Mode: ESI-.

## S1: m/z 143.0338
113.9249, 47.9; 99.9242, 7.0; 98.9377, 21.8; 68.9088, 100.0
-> Likely inorganic or metal-containing ion. This scan alone may not settle the call. The spectrum may be mixed. Retention time: 21.9 min. Collision energy 21.5.

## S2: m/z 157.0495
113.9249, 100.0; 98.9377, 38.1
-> Likely inorganic or metal-containing ion. The spectrum may be mixed. Retention time: 21.9 min. Collision energy 21.5.

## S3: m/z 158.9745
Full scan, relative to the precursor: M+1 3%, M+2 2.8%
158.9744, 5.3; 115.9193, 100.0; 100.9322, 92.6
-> Likely inorganic or metal-containing ion. Retention time: 21.9 min. Collision energy 21.5.

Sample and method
Species: Solanum lycopersicum
Instrument: Thermo Q Exactive Plus Orbitrap
Sample: material: roots; extract: isopropanol/chloroform/methanol lipid extraction; method: C30 reversed phase, negative mode; strain: Moneymaker; treatment: control (no waterlogging); chromatography: Reversed phase; Thermo Accucore C30 (150 x 2.1mm,2.6um)
Title: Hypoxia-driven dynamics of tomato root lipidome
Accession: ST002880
